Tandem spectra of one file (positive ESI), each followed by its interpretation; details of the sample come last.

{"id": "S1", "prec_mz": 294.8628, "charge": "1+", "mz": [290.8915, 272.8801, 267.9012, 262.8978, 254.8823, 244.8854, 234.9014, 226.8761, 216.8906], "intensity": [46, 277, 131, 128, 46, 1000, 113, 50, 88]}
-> Reads as inorganic or metal-containing ion. (p = 0.80). Retention time: 15.0 min.

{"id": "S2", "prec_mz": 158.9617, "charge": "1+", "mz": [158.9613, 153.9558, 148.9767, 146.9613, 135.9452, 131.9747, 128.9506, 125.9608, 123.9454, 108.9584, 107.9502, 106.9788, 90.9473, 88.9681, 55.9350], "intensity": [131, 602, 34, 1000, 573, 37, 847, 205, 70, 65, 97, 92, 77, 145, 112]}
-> Reads as inorganic or metal-containing ion. (p = 0.80). Retention time: 15.5 min.

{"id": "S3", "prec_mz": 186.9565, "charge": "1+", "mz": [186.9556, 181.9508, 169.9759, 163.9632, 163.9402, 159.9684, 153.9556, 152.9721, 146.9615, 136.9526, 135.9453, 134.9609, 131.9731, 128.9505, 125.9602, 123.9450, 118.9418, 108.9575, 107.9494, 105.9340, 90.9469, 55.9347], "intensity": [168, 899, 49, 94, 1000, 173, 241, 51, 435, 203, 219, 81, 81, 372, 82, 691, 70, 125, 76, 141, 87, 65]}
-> Reads as inorganic or metal-containing ion. (p = 0.80). Retention time: 15.1 min.

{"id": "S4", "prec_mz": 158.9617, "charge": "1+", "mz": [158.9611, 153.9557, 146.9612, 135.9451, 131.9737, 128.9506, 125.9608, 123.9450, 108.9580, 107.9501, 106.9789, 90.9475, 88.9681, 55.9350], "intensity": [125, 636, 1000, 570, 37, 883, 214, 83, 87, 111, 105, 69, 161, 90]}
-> Reads as inorganic or metal-containing ion. (p = 0.80). Retention time: 16.0 min.

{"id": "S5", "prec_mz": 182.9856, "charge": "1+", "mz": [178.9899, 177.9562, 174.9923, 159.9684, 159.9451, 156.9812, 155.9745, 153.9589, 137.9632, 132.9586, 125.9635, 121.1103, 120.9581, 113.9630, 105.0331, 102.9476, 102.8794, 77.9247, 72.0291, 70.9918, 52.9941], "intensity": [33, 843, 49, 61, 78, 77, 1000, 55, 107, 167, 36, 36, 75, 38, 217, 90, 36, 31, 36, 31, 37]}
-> Reads as inorganic or metal-containing ion. (p = 0.80). Retention time: 16.0 min.

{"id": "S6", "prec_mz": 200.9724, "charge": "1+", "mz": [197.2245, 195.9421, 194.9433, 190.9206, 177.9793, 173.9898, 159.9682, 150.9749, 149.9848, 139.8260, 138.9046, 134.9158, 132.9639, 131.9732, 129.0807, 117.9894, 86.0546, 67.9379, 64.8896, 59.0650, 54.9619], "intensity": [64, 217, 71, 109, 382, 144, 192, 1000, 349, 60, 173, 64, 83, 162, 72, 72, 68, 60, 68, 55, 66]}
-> Reads as inorganic or metal-containing ion. (p = 0.80). Retention time: 15.0 min.

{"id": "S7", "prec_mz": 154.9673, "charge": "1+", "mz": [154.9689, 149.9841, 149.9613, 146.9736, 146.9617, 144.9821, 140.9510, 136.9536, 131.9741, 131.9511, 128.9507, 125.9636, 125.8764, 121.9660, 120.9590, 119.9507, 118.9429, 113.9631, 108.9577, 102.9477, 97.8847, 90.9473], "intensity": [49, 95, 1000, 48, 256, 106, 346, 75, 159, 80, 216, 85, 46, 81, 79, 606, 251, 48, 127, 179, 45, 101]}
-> Reads as inorganic or metal-containing ion. (p = 0.80). Retention time: 15.4 min.

{"id": "S8", "prec_mz": 235.1064, "charge": "1+", "mz": [235.1059, 151.0389, 111.0534], "intensity": [1000, 466, 152], "assignment": ["C12H15N2O3+ precursor", "C8H7O3+ loss of C4H8N2", ""]}
-> Likely formula C12H14N2O3 ([M+H]+, ion C12H15N2O3+). This scan alone may not settle the call. (p = 0.74). Retention time: 15.0 min.

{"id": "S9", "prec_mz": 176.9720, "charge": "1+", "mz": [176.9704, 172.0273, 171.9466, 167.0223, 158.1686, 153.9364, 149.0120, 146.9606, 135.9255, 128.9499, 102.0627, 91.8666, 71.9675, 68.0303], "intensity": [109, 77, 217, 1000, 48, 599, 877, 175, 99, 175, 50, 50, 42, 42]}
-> Reads as metal adduct ion. (p = 0.77). Retention time: 15.0 min.

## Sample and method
Mass spectrometer: LTQ Orbitrap Elite
Sample: method: LC-MS/MS positive mode, LTQ Orbitrap Elite; run type: blank
Data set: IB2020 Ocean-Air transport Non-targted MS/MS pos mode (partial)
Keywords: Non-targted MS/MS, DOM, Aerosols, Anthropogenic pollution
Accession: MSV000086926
